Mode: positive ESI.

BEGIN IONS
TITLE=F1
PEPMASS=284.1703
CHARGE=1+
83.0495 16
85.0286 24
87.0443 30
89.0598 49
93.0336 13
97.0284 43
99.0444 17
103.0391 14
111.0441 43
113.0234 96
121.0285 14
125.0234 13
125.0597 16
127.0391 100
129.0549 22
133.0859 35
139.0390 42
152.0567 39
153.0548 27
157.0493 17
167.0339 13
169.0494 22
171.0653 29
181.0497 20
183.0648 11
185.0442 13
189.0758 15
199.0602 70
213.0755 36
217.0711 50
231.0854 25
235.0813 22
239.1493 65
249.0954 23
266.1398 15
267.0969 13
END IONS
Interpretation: C11H26NO7+; most likely C11H22O7 as [M+NH4]+. No structure assigned. A better scan would help confirm this. Estimated probability 0.90. RT 54 s.
Peak assignments: 83.0495 C5H7O+; 85.0286 C4H5O2+; 87.0443 C4H7O2+; 89.0598 C4H9O2+; 93.0336 C6H5O+; 97.0284 C5H5O2+; 99.0444 C5H7O2+; 103.0391 C4H7O3+; 111.0441 C6H7O2+; 113.0234 C5H5O3+; 121.0285 C7H5O2+; 125.0234 C6H5O3+; 125.0597 C7H9O2+; 127.0391 C6H7O3+; 129.0549 C6H9O3+; 133.0859 C6H13O3+; 139.0390 C7H7O3+; 153.0548 C8H9O3+; 171.0653 C8H11O4+; 189.0758 C8H13O5+ loss of C3H13NO2; 239.1493 C10H23O6+ loss of CH3NO
Chance of each structure for C11H22O7 [M+NH4]+: O=COCCOCCOCCOCCOCCO (in silico): 0.17; something else: 0.83

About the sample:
Source given for the study: Ocean Environmental Samples
Acquired on: Q Exactive
Method: Q Exactive LC-MS
Title: 220420 PlumesBlooms EnvMetabOrbi
MassIVE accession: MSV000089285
